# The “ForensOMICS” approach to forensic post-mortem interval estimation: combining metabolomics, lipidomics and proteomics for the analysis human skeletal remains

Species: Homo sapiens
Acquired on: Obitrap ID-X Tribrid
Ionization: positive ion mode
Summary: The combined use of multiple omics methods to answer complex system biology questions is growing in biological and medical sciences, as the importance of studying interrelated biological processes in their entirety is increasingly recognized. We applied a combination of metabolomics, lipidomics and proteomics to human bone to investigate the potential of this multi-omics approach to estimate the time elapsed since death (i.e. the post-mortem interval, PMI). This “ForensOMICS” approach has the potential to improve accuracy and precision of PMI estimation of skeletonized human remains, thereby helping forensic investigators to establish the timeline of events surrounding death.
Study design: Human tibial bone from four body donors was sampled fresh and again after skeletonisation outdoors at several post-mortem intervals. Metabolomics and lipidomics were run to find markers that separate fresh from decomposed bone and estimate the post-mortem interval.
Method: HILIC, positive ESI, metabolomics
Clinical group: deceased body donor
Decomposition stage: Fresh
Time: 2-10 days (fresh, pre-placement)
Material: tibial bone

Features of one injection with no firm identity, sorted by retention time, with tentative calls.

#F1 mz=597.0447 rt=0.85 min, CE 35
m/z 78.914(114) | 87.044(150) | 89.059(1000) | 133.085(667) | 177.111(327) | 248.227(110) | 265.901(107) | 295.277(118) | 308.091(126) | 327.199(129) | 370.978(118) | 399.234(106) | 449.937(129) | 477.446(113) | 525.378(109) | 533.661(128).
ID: Unassigned.

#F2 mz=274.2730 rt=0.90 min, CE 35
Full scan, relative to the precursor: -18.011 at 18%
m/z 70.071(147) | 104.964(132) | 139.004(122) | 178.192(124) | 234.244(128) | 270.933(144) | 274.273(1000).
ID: Ion formula probably C16H36NO2+.

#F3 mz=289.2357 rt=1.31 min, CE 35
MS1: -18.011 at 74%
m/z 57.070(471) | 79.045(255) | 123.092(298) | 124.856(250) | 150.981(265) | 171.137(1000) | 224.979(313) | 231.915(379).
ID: No confident match or formula.

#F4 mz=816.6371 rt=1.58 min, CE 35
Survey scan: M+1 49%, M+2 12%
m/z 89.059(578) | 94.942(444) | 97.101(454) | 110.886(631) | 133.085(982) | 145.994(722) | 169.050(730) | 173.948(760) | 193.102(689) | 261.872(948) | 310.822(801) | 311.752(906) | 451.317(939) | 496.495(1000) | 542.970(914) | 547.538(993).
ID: Ion formula probably C42H90NO13+. A better scan would help confirm this.

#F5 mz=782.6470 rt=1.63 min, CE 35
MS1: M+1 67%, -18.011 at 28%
m/z 97.101(196) = C7H13+ | 109.100(87) = C8H13+ | 125.096(232) = C8H13O+ | 153.091(81) = C9H13O2+ | 171.101(118) = C9H15O3+ | 189.111(218) = C9H17O4+ | 227.127(871) = C12H19O4+ | 227.200(78) = C14H27O2+ | 291.253(65) | 313.273(87) = C19H37O3+ | 365.851(71) | 448.031(69) | 483.366(685) = C28H51O6+ | 491.371(294) | 509.382(1000) = C30H53O6+ | 566.033(65) | 577.516(656) = C37H69O4+ | 747.610(521) = C46H83O7+.
ID: Ion formula probably C46H88NO8+.

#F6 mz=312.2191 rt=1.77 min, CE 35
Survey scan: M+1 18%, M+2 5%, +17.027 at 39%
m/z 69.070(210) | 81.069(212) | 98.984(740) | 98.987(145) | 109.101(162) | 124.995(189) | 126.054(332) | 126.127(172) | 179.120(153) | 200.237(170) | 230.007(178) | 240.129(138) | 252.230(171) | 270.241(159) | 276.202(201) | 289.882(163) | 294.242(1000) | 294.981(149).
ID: Unknown.

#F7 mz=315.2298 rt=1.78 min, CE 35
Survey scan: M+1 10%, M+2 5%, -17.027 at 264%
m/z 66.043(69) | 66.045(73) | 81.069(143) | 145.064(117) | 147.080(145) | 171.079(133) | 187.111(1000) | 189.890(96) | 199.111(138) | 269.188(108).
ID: Precursor loses C2H6O to 269.188. Tentative formulas, best first: C21H31O2+ (70% of fragment height).

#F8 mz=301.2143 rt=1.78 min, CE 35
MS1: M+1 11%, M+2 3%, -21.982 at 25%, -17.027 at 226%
m/z 57.070(325) = C4H9+ | 62.060(1000) | 67.054(342) = C5H7+ | 74.070(165) | 79.054(189) = C6H7+ | 81.069(273) = C6H9+ | 95.085(196) = C7H11+ | 105.069(229) = C8H9+ | 117.069(255) = C9H9+ | 123.116(212) = C9H15+ | 129.069(268) = C10H9+ | 133.101(276) = C10H13+ | 143.085(282) = C11H11+ | 171.116(183) = C13H15+ | 212.203(153) | 276.788(177) | 283.205(221) = C20H27O+ | 301.215(594) = precursor.
ID: Ion formula C20H29O2+; adduct and structure open. A better scan would help confirm this. (p = 0.94)

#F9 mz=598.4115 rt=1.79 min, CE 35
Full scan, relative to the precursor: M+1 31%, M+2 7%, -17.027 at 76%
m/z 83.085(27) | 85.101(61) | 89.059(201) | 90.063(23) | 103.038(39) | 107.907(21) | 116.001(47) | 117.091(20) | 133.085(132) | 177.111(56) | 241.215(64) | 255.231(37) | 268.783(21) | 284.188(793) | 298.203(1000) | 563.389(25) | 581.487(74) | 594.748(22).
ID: Unassigned.

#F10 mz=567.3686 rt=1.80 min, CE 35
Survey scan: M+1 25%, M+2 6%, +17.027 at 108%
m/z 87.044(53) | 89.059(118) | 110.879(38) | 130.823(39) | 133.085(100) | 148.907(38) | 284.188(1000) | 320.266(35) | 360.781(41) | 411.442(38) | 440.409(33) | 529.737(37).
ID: The ion at 284.188 would be the monomer if this is a proton-bound dimer.

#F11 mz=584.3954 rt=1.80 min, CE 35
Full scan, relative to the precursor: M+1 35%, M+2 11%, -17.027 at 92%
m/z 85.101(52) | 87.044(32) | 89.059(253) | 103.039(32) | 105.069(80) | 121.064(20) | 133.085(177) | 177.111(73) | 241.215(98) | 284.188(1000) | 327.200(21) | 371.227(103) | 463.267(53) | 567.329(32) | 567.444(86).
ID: Not annotated.

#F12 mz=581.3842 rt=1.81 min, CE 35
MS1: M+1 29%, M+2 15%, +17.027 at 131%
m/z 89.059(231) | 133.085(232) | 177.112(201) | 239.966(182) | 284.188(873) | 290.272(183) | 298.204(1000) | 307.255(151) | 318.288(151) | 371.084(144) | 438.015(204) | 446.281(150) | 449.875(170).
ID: No annotation.

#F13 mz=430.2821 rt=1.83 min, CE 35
m/z 71.085(151) = C5H11+ | 85.101(91) = C6H13+ | 89.059(693) = C4H9O2+ | 107.070(36) | 133.085(185) = C6H13O3+ | 151.096(953) = C6H15O4+ | 271.262(32) | 333.298(1000) = C19H41O4+.
ID: [M+NH4]+ of C19H40O7S; probably 2-[2-(2-tridecoxyethoxy)ethoxy]ethyl hydrogen sulfate, CCCCCCCCCCCCCOCCOCCOCCOS(=O)(=O)O or a near isomer. Likely class: Organic sulfuric acids and derivatives. (p = 0.72).
Candidates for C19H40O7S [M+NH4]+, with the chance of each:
  0.72 2-[2-(2-tridecoxyethoxy)ethoxy]ethyl hydrogen sulfate, CCCCCCCCCCCCCOCCOCCOCCOS(=O)(=O)O
  0.28 not listed

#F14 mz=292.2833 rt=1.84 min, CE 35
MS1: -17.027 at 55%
m/z 57.070(760) = C4H9+ | 71.085(342) = C5H11+ | 85.101(266) = C6H13+ | 89.059(915) | 103.109(90) | 107.070(1000) = C4H11O3+ | 155.870(75) | 162.039(69) | 275.257(276) = C16H35O3+.
ID: Tentatively 2-(2-dodecoxyethoxy)ethanol, CCCCCCCCCCCCOCCOCCO or a related isomer (C16H34O3, [M+NH4]+). Likely class: Organooxygen compounds. (p = 0.56).
Candidates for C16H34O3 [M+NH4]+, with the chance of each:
  0.56 2-(2-dodecoxyethoxy)ethanol, CCCCCCCCCCCCOCCOCCO
  0.44 not listed

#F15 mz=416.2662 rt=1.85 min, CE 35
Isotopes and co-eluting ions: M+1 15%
m/z 71.085(142) = C5H11+ | 85.101(96) = C6H13+ | 89.059(596) = C4H9O2+ | 107.070(26) | 133.085(153) = C6H13O3+ | 151.096(826) = C6H15O4+ | 257.246(25) | 319.283(1000) = C18H39O4+.
ID: Tentatively 2-[2-(2-dodecoxyethoxy)ethoxy]ethyl hydrogen sulfate, CCCCCCCCCCCCOCCOCCOCCOS(=O)(=O)O or a related isomer (C18H38O7S, [M+NH4]+). Likely class: Organic sulfuric acids and derivatives. (p = 0.69).
Candidates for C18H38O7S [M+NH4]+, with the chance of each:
  0.69 2-[2-(2-dodecoxyethoxy)ethoxy]ethyl hydrogen sulfate, CCCCCCCCCCCCOCCOCCOCCOS(=O)(=O)O
  0.31 not listed
